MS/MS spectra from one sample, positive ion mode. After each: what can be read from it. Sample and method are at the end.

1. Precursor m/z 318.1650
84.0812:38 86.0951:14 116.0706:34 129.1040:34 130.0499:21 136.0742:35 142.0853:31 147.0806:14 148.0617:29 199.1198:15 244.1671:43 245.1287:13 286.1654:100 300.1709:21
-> Tentative composition C13H24N3O6+. A better scan would help confirm this. Retention 1.8 min.

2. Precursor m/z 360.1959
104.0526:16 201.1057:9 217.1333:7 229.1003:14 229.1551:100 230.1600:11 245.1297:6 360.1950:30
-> Likely formula C16H29N3O4S ([M+H]+, ion C16H30N3O4S+). Retention 2.4 min.
Structure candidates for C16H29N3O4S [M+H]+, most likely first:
  0.26 Met-Pro-Ile, CCC(C)C(NC(=O)C1CCCN1C(=O)C(N)CCSC)C(=O)O
  0.21 Met-Pro-Leu, CSCCC(N)C(=O)N1CCCC1C(=O)NC(CC(C)C)C(=O)O
  0.53 not listed
Fragment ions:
  104.0526: C4H10NS+
  201.1057: C9H17N2OS+
  217.1333: C13H17N2O+
  229.1003: C10H17N2O2S+
  229.1551: C11H21N2O3+
  245.1297: C14H17N2O2+
  360.1950: precursor

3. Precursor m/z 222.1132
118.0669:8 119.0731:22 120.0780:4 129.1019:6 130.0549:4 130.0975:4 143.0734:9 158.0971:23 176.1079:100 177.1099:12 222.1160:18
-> Tentative composition C12H16NO3+. This spectrum alone may not be enough to confirm it. Retention 0.7 min.
Structure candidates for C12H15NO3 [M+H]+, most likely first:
  0.34 2-(2-oxopropylamino)-3-phenylpropanoic acid, CC(=O)CNC(Cc1ccccc1)C(=O)O
  0.66 not listed
Fragment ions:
  119.0731: C8H9N+•
  158.0971: C11H12N+
  176.1079: C11H14NO+

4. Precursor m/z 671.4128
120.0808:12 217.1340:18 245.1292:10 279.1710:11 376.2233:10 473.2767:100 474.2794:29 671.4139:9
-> Tentatively CC(C)CC(NC(=O)C(Cc1ccccc1)NC(=O)C1CCCN1C(=O)C1CCCN1C(=O)C(NC(=O)C(N)C(C)C)C(C)C)C(=O)O or a related isomer (C35H54N6O7, [M+H]+). Retention 2.8 min.
Structure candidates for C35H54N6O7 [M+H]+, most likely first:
  0.58 CC(C)CC(NC(=O)C(Cc1ccccc1)NC(=O)C1CCCN1C(=O)C1CCCN1C(=O)C(NC(=O)C(N)C(C)C)C(C)C)C(=O)O
  0.05 CCC(C)C(NC(=O)C(Cc1ccccc1)NC(=O)C1CCCN1C(=O)C1CCCN1C(=O)C(NC(=O)C(N)C(C)C)C(C)C)C(=O)O (in silico)
  0.37 not listed
Fragment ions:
  120.0808: C8H10N+
  217.1340: C13H17N2O+
  245.1292: C14H17N2O2+
  279.1710: C15H23N2O3+
  376.2233: C20H30N3O4+
  473.2767: C25H37N4O5+
  671.4139: precursor

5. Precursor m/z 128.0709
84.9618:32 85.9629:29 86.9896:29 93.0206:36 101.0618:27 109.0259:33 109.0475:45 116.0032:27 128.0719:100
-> The ion is C6H10NO2+. A better scan would help confirm this. Retention 10.9 min.

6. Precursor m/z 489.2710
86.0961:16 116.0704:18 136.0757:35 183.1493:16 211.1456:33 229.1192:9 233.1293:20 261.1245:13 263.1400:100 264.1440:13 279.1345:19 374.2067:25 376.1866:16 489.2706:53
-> Fragments with one fitting formula: 116.0704 C5H10NO2+, 86.0961 C5H12N+. Formula: undetermined. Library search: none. Retention 2.5 min.

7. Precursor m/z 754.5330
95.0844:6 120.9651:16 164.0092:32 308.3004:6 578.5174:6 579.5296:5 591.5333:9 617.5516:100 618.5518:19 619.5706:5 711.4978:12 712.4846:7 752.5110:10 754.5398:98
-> A weak lead: PE 35:1, C40H78NO8P, [M+Na]+. A better scan would help confirm this. Retention 8.0 min.
Fragment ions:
  164.0092: C2H8NNaO4P+
  578.5174: C36H68NO4+
  711.4978: C38H73NaO8P+
  712.4846: C37H72NNaO8P+
  754.5398: precursor

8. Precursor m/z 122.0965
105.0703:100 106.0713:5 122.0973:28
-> The ion is C8H12N+. A better scan would help confirm this. Retention 5.0 min.
Fragment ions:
  105.0703: C8H9+
  122.0973: precursor

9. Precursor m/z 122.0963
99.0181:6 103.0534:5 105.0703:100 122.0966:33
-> The ion is C8H12N+. A better scan would help confirm this. Retention 3.7 min.
Fragment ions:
  105.0703: C8H9+
  122.0966: precursor

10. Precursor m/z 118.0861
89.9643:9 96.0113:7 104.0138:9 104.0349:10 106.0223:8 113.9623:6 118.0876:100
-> Tentative composition C5H12NO2+. Retention 10.5 min.

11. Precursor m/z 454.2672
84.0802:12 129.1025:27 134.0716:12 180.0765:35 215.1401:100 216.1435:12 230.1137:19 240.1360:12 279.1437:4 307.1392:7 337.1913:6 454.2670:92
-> Likely formula C21H35N5O6 ([M+H]+, ion C21H36N5O6+). A better scan would help confirm this. Retention 0.8 min.
Fragment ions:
  84.0802: C5H10N+
  129.1025: C6H13N2O+
  134.0716: C7H8N3+
  180.0765: C8H10N3O2+
  215.1401: C10H19N2O3+
  230.1137: C9H16N3O4+
  279.1437: C13H19N4O3+
  307.1392: C14H19N4O4+
  454.2670: precursor

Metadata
MS platform: maXis 4G
Study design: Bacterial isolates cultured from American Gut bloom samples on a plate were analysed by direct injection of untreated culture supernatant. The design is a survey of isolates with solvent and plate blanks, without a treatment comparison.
Run type: blank
Method: direct injection, maXis 4G
Study: AMG Bloom Attack untreated supernatant
Keywords: bloom, bacteria, cultures
